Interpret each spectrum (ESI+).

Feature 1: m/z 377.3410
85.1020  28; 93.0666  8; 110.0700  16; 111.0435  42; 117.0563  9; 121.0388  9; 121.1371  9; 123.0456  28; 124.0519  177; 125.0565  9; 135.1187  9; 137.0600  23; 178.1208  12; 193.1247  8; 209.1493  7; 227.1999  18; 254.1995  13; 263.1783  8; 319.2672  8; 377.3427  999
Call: Likely formula C25H44O2 ([M+H]+, ion C25H45O2+). Estimated probability 0.76. RT 8.7 min.
Peak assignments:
m/z 377.3427 C25H45O2+ precursor
m/z 227.1999 C14H27O2+
m/z 137.0600 C8H9O2+
m/z 124.0519 C7H8O2+•
m/z 111.0435 C6H7O2+
m/z 85.1020 C6H13+
Chance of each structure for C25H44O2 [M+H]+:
5-Nonadecylresorcinol, CCCCCCCCCCCCCCCCCCCc1cc(O)cc(O)c1, p=36%
4-nonadecylbenzene-1,3-diol, CCCCCCCCCCCCCCCCCCCc1ccc(O)cc1O, p=11%
4-nonadecoxyphenol, CCCCCCCCCCCCCCCCCCCOc1ccc(O)cc1, p=7%
5-decyl-2-nonylbenzene-1,3-diol, CCCCCCCCCCc1cc(O)c(CCCCCCCCC)c(O)c1, p=5%
2-(5-pentyltetradecyl)benzene-1,3-diol, CCCCCCCCCC(CCCCC)CCCCc1c(O)cccc1O, p=3%
not listed, p=38%

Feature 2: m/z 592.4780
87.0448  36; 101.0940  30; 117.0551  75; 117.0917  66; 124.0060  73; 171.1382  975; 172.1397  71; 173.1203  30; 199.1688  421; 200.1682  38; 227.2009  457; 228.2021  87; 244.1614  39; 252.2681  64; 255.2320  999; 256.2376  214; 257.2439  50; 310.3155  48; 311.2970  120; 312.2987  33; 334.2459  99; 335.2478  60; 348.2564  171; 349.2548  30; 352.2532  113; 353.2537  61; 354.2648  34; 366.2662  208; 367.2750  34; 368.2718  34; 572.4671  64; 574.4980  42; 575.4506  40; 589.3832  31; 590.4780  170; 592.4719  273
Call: Likely formula C32H62O8 ([M+NH4]+, ion C32H66NO8+). Estimated probability 0.90. RT 8.7 min.
Peak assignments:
m/z 592.4719 C32H66NO8+ precursor
m/z 353.2537 C17H37O7+
m/z 255.2320 C16H31O2+
m/z 252.2681 C17H34N+
m/z 227.2009 C14H27O2+
m/z 199.1688 C12H23O2+
m/z 171.1382 C10H19O2+
m/z 117.0917 C6H13O2+
m/z 117.0551 C5H9O3+
Chance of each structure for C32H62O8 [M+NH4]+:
CCCCCCCCCCCCCC(=O)OCCOCCOCCOCCOCCOC(=O)CCCCCCC (in silico), p=20%
CCCCCCCCCCCC(=O)OCCOCCOCCOCCOCCOC(=O)CCCCCCCCC, p=4%
not listed, p=76%

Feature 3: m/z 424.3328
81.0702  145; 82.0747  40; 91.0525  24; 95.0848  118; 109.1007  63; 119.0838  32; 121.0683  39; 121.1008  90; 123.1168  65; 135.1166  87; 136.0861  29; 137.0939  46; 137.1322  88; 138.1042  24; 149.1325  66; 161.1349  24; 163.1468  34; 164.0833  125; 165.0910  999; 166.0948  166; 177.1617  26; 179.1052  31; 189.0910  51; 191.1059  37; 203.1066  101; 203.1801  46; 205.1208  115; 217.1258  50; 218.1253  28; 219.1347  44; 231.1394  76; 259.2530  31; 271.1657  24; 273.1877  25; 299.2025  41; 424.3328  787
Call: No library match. Formula: undetermined. Fragments with one fitting formula: 149.1325 C11H17+, 137.1322 C10H17+, 135.1166 C10H15+, 123.1168 C9H15+, 121.1008 C9H13+, 81.0702 C6H9+. RT 8.7 min.

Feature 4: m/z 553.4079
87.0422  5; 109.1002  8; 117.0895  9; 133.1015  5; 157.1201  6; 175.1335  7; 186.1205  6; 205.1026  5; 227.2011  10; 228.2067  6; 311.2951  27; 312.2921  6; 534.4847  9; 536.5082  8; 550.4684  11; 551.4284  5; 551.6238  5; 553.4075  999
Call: Best ion formula, uncertain: C30H58NaO7+. Another ion of the same compound would help confirm this. RT 8.7 min.

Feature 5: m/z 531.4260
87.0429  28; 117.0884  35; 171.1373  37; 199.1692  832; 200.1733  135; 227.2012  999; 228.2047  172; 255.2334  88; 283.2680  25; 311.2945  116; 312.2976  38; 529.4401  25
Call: Best ion formula, uncertain: C30H59O7+. Estimated probability 0.59. RT 8.7 min.
Peak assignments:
m/z 311.2945 C20H39O2+
m/z 227.2012 C14H27O2+
m/z 199.1692 C12H23O2+
Chance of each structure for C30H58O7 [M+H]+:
CCCCCCCCCCCC(=O)OCCOCCOCCOCCOC(=O)CCCCCCCCC, p=48%
not listed, p=52%

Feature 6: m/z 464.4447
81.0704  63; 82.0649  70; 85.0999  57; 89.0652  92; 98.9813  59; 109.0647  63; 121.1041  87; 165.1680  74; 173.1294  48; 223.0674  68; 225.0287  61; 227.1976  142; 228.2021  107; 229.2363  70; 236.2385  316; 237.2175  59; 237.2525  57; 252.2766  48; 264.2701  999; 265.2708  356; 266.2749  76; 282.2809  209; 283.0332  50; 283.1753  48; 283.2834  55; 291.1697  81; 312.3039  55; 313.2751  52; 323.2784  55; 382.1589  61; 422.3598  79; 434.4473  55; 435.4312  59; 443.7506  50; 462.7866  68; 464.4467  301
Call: The ion is C30H58NO2+. This scan alone may not settle the call. RT 8.8 min.

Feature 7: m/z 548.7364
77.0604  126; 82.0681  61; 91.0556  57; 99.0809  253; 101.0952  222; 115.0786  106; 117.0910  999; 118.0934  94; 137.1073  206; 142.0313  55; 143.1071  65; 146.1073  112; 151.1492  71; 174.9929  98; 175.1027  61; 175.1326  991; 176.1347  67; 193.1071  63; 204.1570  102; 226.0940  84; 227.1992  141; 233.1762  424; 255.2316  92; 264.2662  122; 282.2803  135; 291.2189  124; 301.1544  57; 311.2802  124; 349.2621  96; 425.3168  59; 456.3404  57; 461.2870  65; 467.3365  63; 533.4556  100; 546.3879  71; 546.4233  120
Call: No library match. Formula: undetermined. Fragments with one fitting formula: 143.1071 C8H15O2+, 137.1073 C8H13N2+, 117.0910 C6H13O2+, 99.0809 C6H11O+. RT 8.8 min.

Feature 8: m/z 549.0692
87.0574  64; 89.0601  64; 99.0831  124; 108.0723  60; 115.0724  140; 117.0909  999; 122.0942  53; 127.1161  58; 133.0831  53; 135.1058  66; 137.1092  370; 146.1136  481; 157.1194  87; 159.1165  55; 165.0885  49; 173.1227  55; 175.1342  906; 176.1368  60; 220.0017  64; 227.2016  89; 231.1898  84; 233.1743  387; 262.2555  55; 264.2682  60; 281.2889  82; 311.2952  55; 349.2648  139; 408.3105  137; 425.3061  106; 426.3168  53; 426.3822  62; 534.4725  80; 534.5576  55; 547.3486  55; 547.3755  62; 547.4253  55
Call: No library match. Formula: undetermined. Fragments with one fitting formula: 159.1165 C12H15+, 117.0909 C6H13O2+, 89.0601 C4H9O2+. RT 8.8 min.

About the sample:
Source: Homo sapiens
Mass spectrometer: maXis
Study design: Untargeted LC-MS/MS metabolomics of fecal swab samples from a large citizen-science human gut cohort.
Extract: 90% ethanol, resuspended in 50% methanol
Clinical group: unhealthy (not otherwise specified)
Material: feces
Title: AmericanGut3K dataset
